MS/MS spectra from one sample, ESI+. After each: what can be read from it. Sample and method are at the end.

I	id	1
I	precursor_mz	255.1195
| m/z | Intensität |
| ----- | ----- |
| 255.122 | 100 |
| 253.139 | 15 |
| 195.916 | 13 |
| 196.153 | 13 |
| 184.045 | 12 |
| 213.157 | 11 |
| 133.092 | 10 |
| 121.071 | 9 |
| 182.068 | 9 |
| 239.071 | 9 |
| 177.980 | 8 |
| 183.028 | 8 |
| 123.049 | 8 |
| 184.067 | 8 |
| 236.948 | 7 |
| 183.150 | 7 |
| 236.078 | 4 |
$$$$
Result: Ion formula probably C11H20NaO5+. This ion alone may not settle the call. Retention 182 s.

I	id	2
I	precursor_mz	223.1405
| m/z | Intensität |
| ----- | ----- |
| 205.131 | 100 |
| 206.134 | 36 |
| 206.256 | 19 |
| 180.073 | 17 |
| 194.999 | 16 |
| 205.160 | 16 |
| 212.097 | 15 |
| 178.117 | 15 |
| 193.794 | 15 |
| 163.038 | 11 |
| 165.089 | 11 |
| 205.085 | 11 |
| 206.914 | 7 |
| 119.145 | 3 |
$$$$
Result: Ion formula probably C10H20N2NaO2+. This ion alone may not settle the call. Retention 195 s.

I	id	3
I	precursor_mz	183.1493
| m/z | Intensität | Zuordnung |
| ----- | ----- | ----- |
| 183.148 | 100 | precursor |
| 156.137 | 98 | C9H18NO+ loss of HCN |
| 100.076 | 16 | C5H10NO+ loss of C5H9N |
| 157.142 | 7 |  |
| 159.967 | 3 |  |
| 141.959 | 3 |  |
| 86.064 | 2 |  |
| 100.095 | 2 |  |
| 105.034 | 2 |  |
| 113.039 | 2 |  |
| 137.007 | 2 |  |
| 159.935 | 2 |  |
| 85.064 | 2 |  |
| 125.982 | 2 |  |
| 141.015 | 2 |  |
| 155.109 | 2 |  |
| 158.145 | 2 |  |
| 97.961 | 2 |  |
$$$$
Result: C10H19N2O+; most likely C10H18N2O as [M+H]+. No structure assigned. This scan alone may not settle the call. Retention 195 s.

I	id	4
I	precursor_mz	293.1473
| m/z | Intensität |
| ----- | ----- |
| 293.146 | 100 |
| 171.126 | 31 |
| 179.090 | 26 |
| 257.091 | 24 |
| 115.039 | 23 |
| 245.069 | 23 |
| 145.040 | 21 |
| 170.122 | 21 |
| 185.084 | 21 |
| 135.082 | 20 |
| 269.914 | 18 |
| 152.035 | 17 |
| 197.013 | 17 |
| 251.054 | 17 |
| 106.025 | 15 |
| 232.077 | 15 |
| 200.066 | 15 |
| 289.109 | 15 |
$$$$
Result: Ion formula C13H22N2NaO4+; adduct and structure open. This ion alone may not settle the call. Retention 185 s.

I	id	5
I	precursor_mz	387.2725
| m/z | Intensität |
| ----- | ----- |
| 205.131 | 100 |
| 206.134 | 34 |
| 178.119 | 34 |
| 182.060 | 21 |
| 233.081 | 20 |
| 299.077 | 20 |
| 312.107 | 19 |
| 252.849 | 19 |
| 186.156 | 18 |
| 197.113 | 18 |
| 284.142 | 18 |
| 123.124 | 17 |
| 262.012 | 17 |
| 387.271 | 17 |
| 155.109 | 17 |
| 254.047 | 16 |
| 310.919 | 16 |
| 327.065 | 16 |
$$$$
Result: Ion formula probably C20H36N4NaO2+. This scan alone may not settle the call. Some main peaks are unassigned, so the spectrum may be mixed. Retention 196 s.

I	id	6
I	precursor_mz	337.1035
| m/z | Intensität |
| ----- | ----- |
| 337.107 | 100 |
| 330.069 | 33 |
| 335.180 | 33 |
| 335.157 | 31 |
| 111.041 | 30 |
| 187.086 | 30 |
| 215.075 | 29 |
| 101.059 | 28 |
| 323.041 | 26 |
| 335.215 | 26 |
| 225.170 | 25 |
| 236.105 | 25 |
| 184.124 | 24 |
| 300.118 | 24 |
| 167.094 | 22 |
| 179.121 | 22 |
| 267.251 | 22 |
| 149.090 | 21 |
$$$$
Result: Ion formula probably C18H18NaO5+. This ion alone may not settle the call. Some main peaks are unassigned, so the spectrum may be mixed. Retention 193 s.

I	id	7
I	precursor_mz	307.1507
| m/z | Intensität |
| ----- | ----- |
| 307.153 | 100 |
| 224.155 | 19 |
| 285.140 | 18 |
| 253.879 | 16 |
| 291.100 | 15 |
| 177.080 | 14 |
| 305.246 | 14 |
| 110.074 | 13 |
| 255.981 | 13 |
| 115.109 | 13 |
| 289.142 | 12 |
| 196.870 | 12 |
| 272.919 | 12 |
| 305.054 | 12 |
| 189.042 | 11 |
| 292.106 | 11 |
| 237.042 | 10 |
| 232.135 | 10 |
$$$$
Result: Ion formula probably C17H23O5+. This scan alone may not settle the call. Retention 184 s.

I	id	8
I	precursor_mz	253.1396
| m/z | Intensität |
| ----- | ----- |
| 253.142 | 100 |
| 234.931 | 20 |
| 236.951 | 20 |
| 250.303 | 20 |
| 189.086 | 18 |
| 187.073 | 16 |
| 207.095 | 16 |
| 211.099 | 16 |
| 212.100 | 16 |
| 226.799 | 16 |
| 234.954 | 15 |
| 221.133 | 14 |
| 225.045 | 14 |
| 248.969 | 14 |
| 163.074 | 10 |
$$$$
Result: Ion formula probably C12H22NaO4+. This scan alone may not settle the call. Retention 185 s.

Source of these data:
Organism: Homo sapiens
Acquired on: maXis
Preparation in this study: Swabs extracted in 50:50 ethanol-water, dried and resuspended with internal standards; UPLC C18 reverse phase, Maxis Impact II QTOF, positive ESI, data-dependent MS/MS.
Run details: time: Week 7; material: skin swab, armpit; method: reverse phase C18, positive ESI, Maxis Impact II; clinical group: healthy
Dataset: Lululemon clothes study
Repository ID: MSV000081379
